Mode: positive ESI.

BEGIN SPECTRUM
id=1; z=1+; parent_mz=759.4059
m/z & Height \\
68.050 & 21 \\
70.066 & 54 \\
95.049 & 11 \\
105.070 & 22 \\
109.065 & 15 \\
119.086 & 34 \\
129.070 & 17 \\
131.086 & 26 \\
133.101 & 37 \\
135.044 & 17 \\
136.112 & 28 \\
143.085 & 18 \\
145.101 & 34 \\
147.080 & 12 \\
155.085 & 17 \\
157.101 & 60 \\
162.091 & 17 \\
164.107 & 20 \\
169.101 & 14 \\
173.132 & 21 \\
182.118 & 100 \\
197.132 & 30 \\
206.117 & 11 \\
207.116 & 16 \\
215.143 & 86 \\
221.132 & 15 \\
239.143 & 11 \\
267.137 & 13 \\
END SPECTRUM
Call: Low-mass fragments fit 164.107 C10H14NO+, 157.101 C12H13+, 145.101 C11H13+, 136.112 C9H14N+, 133.101 C10H13+, 131.086 C10H11+, 129.070 C10H9+, 119.086 C9H11+, 109.065 C7H9O+, 105.070 C8H9+, 95.049 C6H7O+, 70.066 C4H8N+, 68.050 C4H6N+. Possible markers: 70.066 (proline immonium). RT = 8.8 min

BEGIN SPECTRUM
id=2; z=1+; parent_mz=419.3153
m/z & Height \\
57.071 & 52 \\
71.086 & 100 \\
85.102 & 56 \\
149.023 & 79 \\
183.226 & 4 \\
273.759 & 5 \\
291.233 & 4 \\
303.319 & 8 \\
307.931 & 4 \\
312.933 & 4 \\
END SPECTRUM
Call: Ranked ion formulas (unconfirmed): C26H43O4+ 0.84. If right, neutral C26H42O4, [M+H]+. If C26H43O4+: fragments: 291.233 C19H31O2+, 149.023 C8H5O3+, 85.102 C6H13+, 71.086 C5H11+, 57.071 C4H9+. RT = 8.9 min

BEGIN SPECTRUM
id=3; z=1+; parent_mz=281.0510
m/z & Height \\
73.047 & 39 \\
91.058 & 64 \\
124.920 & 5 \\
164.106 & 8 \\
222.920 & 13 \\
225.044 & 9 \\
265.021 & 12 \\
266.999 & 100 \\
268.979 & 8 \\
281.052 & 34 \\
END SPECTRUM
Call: Reads as siloxane background ion. (p = 0.95). RT = 8.9 min

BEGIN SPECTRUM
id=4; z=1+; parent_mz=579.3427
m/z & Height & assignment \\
68.050 & 60 & C4H6N+ \\
70.066 & 57 & C4H8N+ \\
91.055 & 13 & C7H7+ \\
94.066 & 14 & C6H8N+ \\
95.049 & 13 & C6H7O+ \\
109.065 & 35 & C7H9O+ \\
119.085 & 33 & C9H11+ \\
131.085 & 21 & C10H11+ \\
135.044 & 58 & C8H7O2+ \\
136.112 & 36 & C9H14N+ \\
143.085 & 19 & C11H11+ \\
145.101 & 38 & C11H13+ \\
147.080 & 13 & C10H11O+ \\
155.085 & 11 & C12H11+ \\
157.101 & 12 & C12H13+ \\
162.091 & 12 & C10H12NO+ \\
164.106 & 24 & C10H14NO+ \\
169.101 & 21 & C13H13+ \\
171.117 & 14 & C13H15+ \\
173.096 & 12 & C12H13O+ \\
182.118 & 100 & C10H16NO2+ \\
197.132 & 19 &  \\
207.117 & 14 & C16H15+ \\
221.132 & 21 &  \\
225.127 & 18 &  \\
239.143 & 35 & C17H19O+ \\
249.127 & 12 &  \\
267.137 & 23 &  \\
END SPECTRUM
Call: Best ion formula, uncertain: C34H47N2O6+. (p = 0.81). RT = 8.9 min

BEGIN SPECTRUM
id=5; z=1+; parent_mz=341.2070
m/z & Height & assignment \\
69.070 & 14 & C5H9+ \\
73.047 & 5 &  \\
91.058 & 11 &  \\
98.097 & 5 & C6H12N+ \\
114.055 & 100 & C5H8NO2+ \\
157.933 & 4 &  \\
182.117 & 81 & C10H16NO2+ \\
186.148 & 4 &  \\
210.113 & 8 & C11H16NO3+ \\
259.166 & 4 &  \\
338.371 & 4 &  \\
341.208 & 5 & C17H29N2O5+ (precursor) \\
END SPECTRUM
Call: C17H29N2O5+; most likely C17H28N2O5 as [M+H]+. No structure assigned. (p = 0.87). RT = 8.9 min

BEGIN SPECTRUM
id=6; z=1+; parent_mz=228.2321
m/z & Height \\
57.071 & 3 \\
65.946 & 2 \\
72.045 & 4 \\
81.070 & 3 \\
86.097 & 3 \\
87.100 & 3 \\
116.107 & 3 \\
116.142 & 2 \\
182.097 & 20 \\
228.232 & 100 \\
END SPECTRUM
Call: C14H30NO+; most likely C14H29NO as [M+H]+. No structure assigned. RT = 8.9 min

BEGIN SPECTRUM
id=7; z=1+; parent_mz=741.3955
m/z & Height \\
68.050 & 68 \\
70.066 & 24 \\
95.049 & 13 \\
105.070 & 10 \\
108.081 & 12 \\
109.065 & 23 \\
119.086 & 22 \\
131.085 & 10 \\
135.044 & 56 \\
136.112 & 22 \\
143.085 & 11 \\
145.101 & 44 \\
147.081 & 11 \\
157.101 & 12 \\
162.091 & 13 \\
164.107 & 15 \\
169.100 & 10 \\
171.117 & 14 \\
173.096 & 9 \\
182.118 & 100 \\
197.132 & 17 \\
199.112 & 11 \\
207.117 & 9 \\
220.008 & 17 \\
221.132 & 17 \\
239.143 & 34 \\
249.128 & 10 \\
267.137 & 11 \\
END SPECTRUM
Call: Low-mass fragments fit 171.117 C13H15+, 164.107 C10H14NO+, 162.091 C10H12NO+, 157.101 C12H13+, 145.101 C11H13+, 136.112 C9H14N+, 131.085 C10H11+, 119.086 C9H11+, 109.065 C7H9O+, 108.081 C7H10N+, 105.070 C8H9+, 95.049 C6H7O+, 70.066 C4H8N+, 68.050 C4H6N+. Possible markers: 70.066 (proline immonium). RT = 9.0 min

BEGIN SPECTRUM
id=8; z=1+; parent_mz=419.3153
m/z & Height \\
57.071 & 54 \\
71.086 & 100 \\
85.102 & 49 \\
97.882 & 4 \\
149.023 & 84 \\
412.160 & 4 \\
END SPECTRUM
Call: Low-mass fragments fit 85.102 C6H13+, 71.086 C5H11+. RT = 9.0 min

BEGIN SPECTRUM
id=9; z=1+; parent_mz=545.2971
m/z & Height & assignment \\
70.066 & 100 & C4H8N+ \\
72.081 & 31 & C4H10N+ \\
138.880 & 2 &  \\
218.846 & 12 &  \\
263.139 & 39 & C14H19N2O3+ \\
303.340 & 3 &  \\
END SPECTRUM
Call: C28H41N4O7+; most likely C28H40N4O7 as [M+H]+. No structure assigned. (p = 0.86). RT = 9.0 min

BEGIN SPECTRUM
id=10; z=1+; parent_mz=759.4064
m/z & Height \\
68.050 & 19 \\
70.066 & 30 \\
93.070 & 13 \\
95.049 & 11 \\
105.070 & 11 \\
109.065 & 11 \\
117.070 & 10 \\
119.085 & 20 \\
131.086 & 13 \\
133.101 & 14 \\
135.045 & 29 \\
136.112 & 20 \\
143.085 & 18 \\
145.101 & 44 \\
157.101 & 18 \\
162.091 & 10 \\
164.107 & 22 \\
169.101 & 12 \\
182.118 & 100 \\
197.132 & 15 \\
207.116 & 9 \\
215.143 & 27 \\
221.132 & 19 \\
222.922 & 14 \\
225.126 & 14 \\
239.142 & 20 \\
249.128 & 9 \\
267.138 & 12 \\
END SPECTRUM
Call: Low-mass fragments fit 157.101 C12H13+, 145.101 C11H13+, 143.085 C11H11+, 131.086 C10H11+, 119.085 C9H11+, 117.070 C9H9+, 109.065 C7H9O+, 105.070 C8H9+, 95.049 C6H7O+, 93.070 C7H9+, 70.066 C4H8N+, 68.050 C4H6N+. Possible markers: 70.066 (proline immonium). RT = 9.0 min

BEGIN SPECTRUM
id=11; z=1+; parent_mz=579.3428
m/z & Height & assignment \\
68.050 & 47 & C4H6N+ \\
70.066 & 54 & C4H8N+ \\
91.055 & 13 & C7H7+ \\
93.071 & 16 & C7H9+ \\
95.050 & 18 & C6H7O+ \\
97.065 & 12 & C6H9O+ \\
105.070 & 17 & C8H9+ \\
108.081 & 15 & C7H10N+ \\
109.065 & 31 & C7H9O+ \\
119.086 & 43 & C9H11+ \\
122.060 & 12 & C7H8NO+ \\
131.086 & 21 & C10H11+ \\
135.044 & 62 & C8H7O2+ \\
136.112 & 35 & C9H14N+ \\
143.085 & 19 & C11H11+ \\
145.101 & 39 & C11H13+ \\
155.086 & 12 & C12H11+ \\
157.101 & 14 & C12H13+ \\
159.117 & 12 & C12H15+ \\
162.092 & 19 & C10H12NO+ \\
164.107 & 19 & C10H14NO+ \\
169.101 & 16 & C13H13+ \\
173.096 & 13 & C12H13O+ \\
182.118 & 100 & C10H16NO2+ \\
197.132 & 14 & C15H17+ \\
221.133 & 21 & C17H17+ \\
239.143 & 39 & C17H19O+ \\
267.138 & 13 & C18H19O2+ \\
END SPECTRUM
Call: Best ion formula, uncertain: C34H47N2O6+. (p = 0.81). RT = 9.0 min

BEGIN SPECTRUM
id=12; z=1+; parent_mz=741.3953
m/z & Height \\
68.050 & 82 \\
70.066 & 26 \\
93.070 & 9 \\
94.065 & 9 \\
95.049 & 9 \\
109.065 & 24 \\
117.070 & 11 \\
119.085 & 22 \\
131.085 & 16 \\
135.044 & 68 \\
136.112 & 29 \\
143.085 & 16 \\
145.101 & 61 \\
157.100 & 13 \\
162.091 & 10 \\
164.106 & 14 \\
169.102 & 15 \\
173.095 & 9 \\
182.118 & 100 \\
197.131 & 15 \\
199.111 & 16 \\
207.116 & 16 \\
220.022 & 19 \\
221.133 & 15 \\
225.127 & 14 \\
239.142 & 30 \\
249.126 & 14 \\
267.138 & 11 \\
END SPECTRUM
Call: Low-mass fragments fit 169.102 C13H13+, 145.101 C11H13+, 143.085 C11H11+, 119.085 C9H11+, 117.070 C9H9+, 109.065 C7H9O+, 95.049 C6H7O+, 94.065 C6H8N+, 93.070 C7H9+, 70.066 C4H8N+, 68.050 C4H6N+. Possible markers: 70.066 (proline immonium). RT = 9.0 min

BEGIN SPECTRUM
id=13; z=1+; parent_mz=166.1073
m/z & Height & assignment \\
56.050 & 10 & C3H6N+ \\
58.066 & 6 & C3H8N+ \\
74.061 & 10 & C3H8NO+ \\
88.076 & 1 &  \\
103.124 & 1 &  \\
104.071 & 1 &  \\
118.086 & 79 & C5H12NO2+ \\
120.081 & 12 &  \\
122.081 & 6 & C4H12NO3+ \\
128.086 & 1 &  \\
166.107 & 100 & C6H16NO4+ (precursor) \\
END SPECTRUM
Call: [M+H]+ of C6H15NO4; best candidate, uncertain: 2-hydroxy-N,N-bis(2-hydroxyethyl)ethanamine oxide, [O-][N+](CCO)(CCO)CCO. (p = 0.63). RT = 9.1 min.
Candidates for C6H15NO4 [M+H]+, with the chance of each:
2-hydroxy-N,N-bis(2-hydroxyethyl)ethanamine oxide, [O-][N+](CCO)(CCO)CCO: 63%
none of these: 37%

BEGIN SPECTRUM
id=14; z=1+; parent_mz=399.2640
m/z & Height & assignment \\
56.050 & 13 & C3H6N+ \\
68.050 & 15 & C4H6N+ \\
70.066 & 32 & C4H8N+ \\
81.070 & 15 & C6H9+ \\
82.066 & 20 & C5H8N+ \\
93.070 & 14 & C7H9+ \\
105.070 & 14 & C8H9+ \\
119.086 & 12 & C9H11+ \\
121.065 & 41 & C8H9O+ \\
131.086 & 21 & C10H11+ \\
143.086 & 35 & C11H11+ \\
145.101 & 12 & C11H13+ \\
155.085 & 23 & C12H11+ \\
157.101 & 19 & C12H13+ \\
167.085 & 17 & C13H11+ \\
169.101 & 25 & C13H13+ \\
181.101 & 33 & C14H13+ \\
183.117 & 12 & C14H15+ \\
194.108 & 13 &  \\
195.117 & 16 & C15H15+ \\
207.116 & 20 &  \\
209.098 & 26 &  \\
209.132 & 100 & C16H17+ \\
223.148 & 64 & C17H19+ \\
233.132 & 16 &  \\
251.143 & 86 & C18H19O+ \\
268.170 & 67 & C18H22NO+ \\
285.196 & 17 &  \\
END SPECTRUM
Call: Best ion formula, uncertain: C24H35N2O3+. Another ion of the same compound would help confirm this. (p = 0.82). RT = 9.1 min

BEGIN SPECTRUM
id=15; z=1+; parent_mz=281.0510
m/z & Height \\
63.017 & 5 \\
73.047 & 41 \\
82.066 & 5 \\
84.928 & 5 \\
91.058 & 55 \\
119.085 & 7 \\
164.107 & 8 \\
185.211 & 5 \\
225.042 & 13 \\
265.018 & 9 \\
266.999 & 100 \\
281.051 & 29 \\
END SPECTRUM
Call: Reads as siloxane background ion. (p = 0.95). RT = 9.1 min

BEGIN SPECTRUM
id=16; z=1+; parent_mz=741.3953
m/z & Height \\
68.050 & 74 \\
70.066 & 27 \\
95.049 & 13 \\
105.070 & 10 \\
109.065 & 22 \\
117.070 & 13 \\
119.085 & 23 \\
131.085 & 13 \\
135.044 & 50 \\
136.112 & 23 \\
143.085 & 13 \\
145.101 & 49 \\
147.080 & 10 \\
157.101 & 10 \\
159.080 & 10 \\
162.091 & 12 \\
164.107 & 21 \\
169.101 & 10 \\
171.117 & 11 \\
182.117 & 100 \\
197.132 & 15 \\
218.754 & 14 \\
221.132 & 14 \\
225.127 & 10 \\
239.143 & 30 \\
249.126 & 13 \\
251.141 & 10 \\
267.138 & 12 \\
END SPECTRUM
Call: Low-mass fragments fit 171.117 C13H15+, 169.101 C13H13+, 157.101 C12H13+, 136.112 C9H14N+, 119.085 C9H11+, 117.070 C9H9+, 109.065 C7H9O+, 105.070 C8H9+, 95.049 C6H7O+, 68.050 C4H6N+. RT = 9.1 min

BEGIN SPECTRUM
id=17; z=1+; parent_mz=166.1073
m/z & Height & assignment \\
56.050 & 9 & C3H6N+ \\
58.066 & 5 & C3H8N+ \\
60.045 & 2 &  \\
74.060 & 11 & C3H8NO+ \\
86.060 & 2 &  \\
95.049 & 1 &  \\
100.904 & 1 &  \\
108.080 & 1 &  \\
118.086 & 86 & C5H12NO2+ \\
120.081 & 4 &  \\
120.090 & 1 &  \\
122.081 & 4 & C4H12NO3+ \\
124.076 & 1 &  \\
124.087 & 1 &  \\
166.107 & 100 & C6H16NO4+ (precursor) \\
END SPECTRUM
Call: [M+H]+ of C6H15NO4; best candidate, uncertain: 2-hydroxy-N,N-bis(2-hydroxyethyl)ethanamine oxide, [O-][N+](CCO)(CCO)CCO. (p = 0.63). RT = 9.2 min.
Candidates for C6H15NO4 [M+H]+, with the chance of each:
2-hydroxy-N,N-bis(2-hydroxyethyl)ethanamine oxide, [O-][N+](CCO)(CCO)CCO: 63%
none of these: 37%

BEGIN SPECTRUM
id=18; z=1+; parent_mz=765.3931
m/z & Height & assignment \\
56.051 & 6 &  \\
70.066 & 6 & C4H8N+ \\
75.033 & 5 &  \\
84.081 & 8 & C5H10N+ \\
120.081 & 9 & C8H10N+ \\
136.112 & 7 & C9H14N+ \\
203.053 & 7 & C6H12NaO6+ \\
204.099 & 14 & C10H15NNaO2+ \\
214.219 & 7 &  \\
308.144 & 7 & C23H18N+ \\
378.240 & 7 & C23H33NNaO2+ \\
421.243 & 7 & C18H38NaO9+ \\
493.264 & 10 &  \\
495.283 & 9 & C27H40N2NaO5+ \\
541.341 & 15 & C33H46N2NaO3+ \\
585.329 & 100 & C30H49O11+ \\
587.342 & 31 &  \\
673.334 & 31 &  \\
765.390 & 62 & C40H58N2NaO11+ (precursor) \\
END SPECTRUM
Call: C40H58N2NaO11+; most likely C40H58N2O11 as [M+Na]+. No structure assigned. This scan alone may not settle the call. (p = 0.79). RT = 9.2 min.
Candidates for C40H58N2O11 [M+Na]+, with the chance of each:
CC(C=CC=CC=CCNC(=O)C(CC(C)C)OC1OC(CO)C(O)C(O)C1O)=CC=CC=C(C)C(O)CC(=O)NC(C)=CC=CC=CC(C)C(=O)O: 38%
none of these: 62%

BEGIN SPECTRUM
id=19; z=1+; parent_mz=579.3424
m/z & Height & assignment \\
68.050 & 58 & C4H6N+ \\
70.066 & 68 & C4H8N+ \\
91.054 & 15 & C7H7+ \\
93.070 & 14 & C7H9+ \\
94.065 & 15 & C6H8N+ \\
95.049 & 17 & C6H7O+ \\
105.070 & 13 & C8H9+ \\
108.081 & 17 & C7H10N+ \\
109.065 & 35 & C7H9O+ \\
117.070 & 16 & C9H9+ \\
119.085 & 39 & C9H11+ \\
131.085 & 23 & C10H11+ \\
135.044 & 72 & C8H7O2+ \\
136.112 & 34 & C9H14N+ \\
143.085 & 13 & C11H11+ \\
145.101 & 40 & C11H13+ \\
157.101 & 17 & C12H13+ \\
159.080 & 14 &  \\
162.090 & 20 &  \\
164.106 & 22 & C10H14NO+ \\
169.100 & 15 &  \\
182.117 & 100 & C10H16NO2+ \\
207.116 & 19 &  \\
221.132 & 29 &  \\
225.127 & 15 &  \\
239.143 & 46 & C17H19O+ \\
249.126 & 14 &  \\
267.137 & 23 &  \\
END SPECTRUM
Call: Best ion formula, uncertain: C34H47N2O6+. (p = 0.81). RT = 9.2 min

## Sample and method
Species: Bacillus subtilis and Botrytis cinerea
MS platform: Q Exactive HF
Study design: Native metabolomics of exometabolomes from Bacillus subtilis, Botrytis cinerea and their co-culture, probed with Bacillus extracellular matrix proteins. The design compares the co-culture with each monoculture to study antagonism.
Treatment: co-culture
Method: native metabolomics, Q Exactive HF
Project: 20220712- Native metabolomics
